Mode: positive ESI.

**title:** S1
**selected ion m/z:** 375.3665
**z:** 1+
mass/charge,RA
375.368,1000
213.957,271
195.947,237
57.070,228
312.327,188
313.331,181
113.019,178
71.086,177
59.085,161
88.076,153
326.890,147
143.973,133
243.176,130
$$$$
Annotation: The ion is C22H48NO3+. The selected precursor is its M+1 isotope peak. It comes off at 612 s. Energy setting: 35.

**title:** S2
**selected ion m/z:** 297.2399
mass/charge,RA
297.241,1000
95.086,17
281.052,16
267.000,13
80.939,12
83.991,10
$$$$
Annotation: Reads as siloxane background ion. A better scan would help confirm this. Estimated probability 0.93. It comes off at 614 s. Energy setting: 35.

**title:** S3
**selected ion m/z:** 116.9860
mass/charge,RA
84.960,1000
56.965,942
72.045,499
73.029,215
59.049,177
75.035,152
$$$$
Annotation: Reads as inorganic or metal-containing ion. A better scan would help confirm this. Estimated probability 0.78. It comes off at 614 s. Energy setting: 35.

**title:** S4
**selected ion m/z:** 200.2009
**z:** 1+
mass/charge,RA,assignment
200.202,1000,C12H26NO+ precursor
69.070,208,C5H9+
70.074,149,
88.076,120,C4H10NO+
57.070,117,C4H9+
102.092,91,C5H12NO+
112.121,75,
55.054,65,C4H7+
116.108,52,C6H14NO+
194.044,46,
135.074,41,
106.944,38,
100.058,38,
194.878,37,
$$$$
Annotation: Likely Dodecanamide, CCCCCCCCCCCC(N)=O or a close isomer (C12H25NO, [M+H]+). Estimated probability 0.72. It comes off at 615 s. Energy setting: 35.
Chance of each structure for C12H25NO [M+H]+: Dodecanamide, CCCCCCCCCCCC(N)=O, p=0.72; none of these, p=0.28

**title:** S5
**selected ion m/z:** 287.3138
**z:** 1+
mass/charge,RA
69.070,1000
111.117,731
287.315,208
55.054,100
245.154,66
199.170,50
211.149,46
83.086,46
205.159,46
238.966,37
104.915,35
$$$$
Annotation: Tentative composition C18H40NO+. The selected precursor is its M+1 isotope peak. Estimated probability 0.85. The spectrum may be mixed. It comes off at 616 s. Energy setting: 35.

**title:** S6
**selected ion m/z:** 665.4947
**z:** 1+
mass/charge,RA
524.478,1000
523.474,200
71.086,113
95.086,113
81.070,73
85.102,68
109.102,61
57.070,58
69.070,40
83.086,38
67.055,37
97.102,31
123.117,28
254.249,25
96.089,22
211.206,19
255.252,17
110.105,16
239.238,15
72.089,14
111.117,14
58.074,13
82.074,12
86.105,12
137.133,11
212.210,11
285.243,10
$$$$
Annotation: The ion is C35H71NO8P+. The selected precursor is its M+1 isotope peak. It comes off at 616 s. Energy setting: 35.

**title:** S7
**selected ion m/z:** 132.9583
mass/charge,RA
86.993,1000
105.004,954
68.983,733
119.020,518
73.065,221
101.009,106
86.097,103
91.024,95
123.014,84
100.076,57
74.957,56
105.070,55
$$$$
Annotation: Unassigned. It comes off at 617 s. Energy setting: 35.

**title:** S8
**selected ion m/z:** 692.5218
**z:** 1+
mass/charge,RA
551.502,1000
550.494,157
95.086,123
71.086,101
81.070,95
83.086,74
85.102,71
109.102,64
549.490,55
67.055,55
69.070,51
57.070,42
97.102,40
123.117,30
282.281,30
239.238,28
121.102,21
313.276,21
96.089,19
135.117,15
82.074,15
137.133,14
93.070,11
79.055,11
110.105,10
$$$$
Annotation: The ion is C37H75NO8P+. It comes off at 618 s. Energy setting: 35.

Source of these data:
Sample origin: Vibrio cholerae
Instrument: Thermo Fusion Orbitrap
Method: rp pos
Strain: N16961 background
Material: bacterial cells
Data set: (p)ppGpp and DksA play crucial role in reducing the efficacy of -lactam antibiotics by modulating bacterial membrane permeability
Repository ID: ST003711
